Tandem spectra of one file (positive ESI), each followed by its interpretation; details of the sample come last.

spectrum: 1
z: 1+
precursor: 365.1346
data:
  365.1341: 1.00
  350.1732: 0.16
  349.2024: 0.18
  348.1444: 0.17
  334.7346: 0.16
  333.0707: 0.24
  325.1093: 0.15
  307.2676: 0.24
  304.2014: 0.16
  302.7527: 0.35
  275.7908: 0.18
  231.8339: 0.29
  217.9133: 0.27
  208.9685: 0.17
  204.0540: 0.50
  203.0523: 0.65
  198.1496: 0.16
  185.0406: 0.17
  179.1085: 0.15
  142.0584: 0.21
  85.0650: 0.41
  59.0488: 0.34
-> By mass alone: 85.0650 C5H9O+, 59.0488 C3H7O+. Elutes at 1.0 min.

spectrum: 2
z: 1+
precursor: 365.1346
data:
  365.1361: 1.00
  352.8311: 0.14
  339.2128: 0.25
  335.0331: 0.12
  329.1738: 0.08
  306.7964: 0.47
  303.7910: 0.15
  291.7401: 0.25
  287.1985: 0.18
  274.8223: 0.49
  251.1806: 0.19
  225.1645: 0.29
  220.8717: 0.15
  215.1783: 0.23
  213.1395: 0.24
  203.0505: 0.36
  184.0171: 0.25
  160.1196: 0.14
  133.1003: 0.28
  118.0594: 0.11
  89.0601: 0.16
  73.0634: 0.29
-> By mass alone: 133.1003 C10H13+, 89.0601 C4H9O2+. Elutes at 1.7 min.

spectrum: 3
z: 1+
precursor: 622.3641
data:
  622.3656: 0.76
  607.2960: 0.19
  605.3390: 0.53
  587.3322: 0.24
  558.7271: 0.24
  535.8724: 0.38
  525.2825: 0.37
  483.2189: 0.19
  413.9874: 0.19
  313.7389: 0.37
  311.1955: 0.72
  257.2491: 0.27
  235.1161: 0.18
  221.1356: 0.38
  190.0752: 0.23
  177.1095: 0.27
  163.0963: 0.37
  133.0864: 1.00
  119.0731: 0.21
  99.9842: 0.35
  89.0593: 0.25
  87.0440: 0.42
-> Losses from the precursor: NH3 to 605.3390. By mass alone: 133.0864 C6H13O3+, 89.0593 C4H9O2+, 87.0440 C4H7O2+. Elutes at 2.0 min.

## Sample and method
Mass spectrometer: 6545 Q-TOF LC/MS
Run type: blank
Method: Agilent 6545 Q-TOF LC/MS
Project: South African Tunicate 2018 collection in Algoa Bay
